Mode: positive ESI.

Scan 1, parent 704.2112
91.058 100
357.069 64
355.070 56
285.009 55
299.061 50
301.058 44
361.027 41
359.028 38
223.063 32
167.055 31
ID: Unknown. Retention 420 s.

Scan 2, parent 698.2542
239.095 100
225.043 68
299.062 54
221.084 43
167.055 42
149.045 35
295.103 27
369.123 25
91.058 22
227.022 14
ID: Likely siloxane background ion. Retention 398 s.

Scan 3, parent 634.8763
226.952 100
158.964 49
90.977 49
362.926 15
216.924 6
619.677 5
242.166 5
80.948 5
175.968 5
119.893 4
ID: Likely inorganic or metal-containing ion. Retention 484 s.

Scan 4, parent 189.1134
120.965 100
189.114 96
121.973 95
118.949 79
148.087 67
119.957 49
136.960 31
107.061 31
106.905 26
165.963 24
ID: The ion is C10H13N4+. A better scan would help confirm this. Much of the strong signal is not assigned to this ion. Retention 484 s.

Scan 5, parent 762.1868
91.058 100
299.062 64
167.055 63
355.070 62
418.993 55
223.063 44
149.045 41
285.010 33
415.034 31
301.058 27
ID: Likely siloxane background ion. Retention 426 s.

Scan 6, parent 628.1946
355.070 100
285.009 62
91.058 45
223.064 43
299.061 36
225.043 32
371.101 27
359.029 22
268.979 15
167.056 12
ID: Likely siloxane background ion. Retention 405 s.

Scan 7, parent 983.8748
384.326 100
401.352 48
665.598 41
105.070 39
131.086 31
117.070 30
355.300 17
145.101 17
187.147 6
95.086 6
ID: Small ions: 145.101 C11H13+, 131.086 C10H11+, 117.070 C9H9+, 105.070 C8H9+, 95.086 C7H11+. Retention 464 s.

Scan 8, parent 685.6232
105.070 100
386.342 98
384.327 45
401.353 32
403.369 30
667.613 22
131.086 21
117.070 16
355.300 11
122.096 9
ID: C44H81N2O3+; most likely C44H80N2O3 as [M+H]+. No structure assigned. Retention 467 s.
Possible structures for C44H80N2O3 [M+H]+ (probability): CCCCCCCCCCCCCCCCCC(=O)NCc1cccc(CNC(=O)CCCCCCCCCCC(O)CCCCCC)c1: 30%; not listed: 70%

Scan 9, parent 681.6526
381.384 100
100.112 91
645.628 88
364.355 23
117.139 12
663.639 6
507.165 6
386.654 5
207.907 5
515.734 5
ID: Small ions: 117.139 C6H17N2+, 100.112 C6H14N+. Retention 373 s.

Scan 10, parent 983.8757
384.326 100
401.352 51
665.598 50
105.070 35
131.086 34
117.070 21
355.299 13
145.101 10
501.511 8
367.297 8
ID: Small ions: 145.101 C11H13+, 131.086 C10H11+, 117.070 C9H9+, 105.070 C8H9+. Retention 370 s.

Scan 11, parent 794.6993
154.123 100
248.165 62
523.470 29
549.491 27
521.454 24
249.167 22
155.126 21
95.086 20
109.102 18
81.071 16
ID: Small ions: 109.102 C8H13+, 95.086 C7H11+, 81.071 C6H9+. Retention 435 s.

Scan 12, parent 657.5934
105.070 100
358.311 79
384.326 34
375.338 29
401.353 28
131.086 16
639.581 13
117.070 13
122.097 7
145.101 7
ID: Ion formula probably C42H77N2O3+. Retention 404 s.

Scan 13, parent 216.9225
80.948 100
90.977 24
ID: Likely inorganic or metal-containing ion. Retention 482 s.

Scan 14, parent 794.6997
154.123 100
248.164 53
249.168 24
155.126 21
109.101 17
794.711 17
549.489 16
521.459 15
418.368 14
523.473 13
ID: Small ions: 109.101 C8H13+. Retention 391 s.

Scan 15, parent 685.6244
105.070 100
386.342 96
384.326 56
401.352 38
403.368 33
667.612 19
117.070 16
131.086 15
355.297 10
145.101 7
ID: C44H81N2O3+; most likely C44H80N2O3 as [M+H]+. No structure assigned. Likely class: Fatty Acyls. Retention 362 s.
Possible structures for C44H80N2O3 [M+H]+ (probability): CCCCCCCCCCCCCCCCCC(=O)NCc1cccc(CNC(=O)CCCCCCCCCCC(O)CCCCCC)c1: 30%; not listed: 70%

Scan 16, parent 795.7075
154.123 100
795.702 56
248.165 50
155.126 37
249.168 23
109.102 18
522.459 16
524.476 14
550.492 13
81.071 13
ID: Small ions: 109.102 C8H13+, 81.071 C6H9+. Retention 384 s.

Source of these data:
Acquired on: Q Exactive
Run type: blank
Title: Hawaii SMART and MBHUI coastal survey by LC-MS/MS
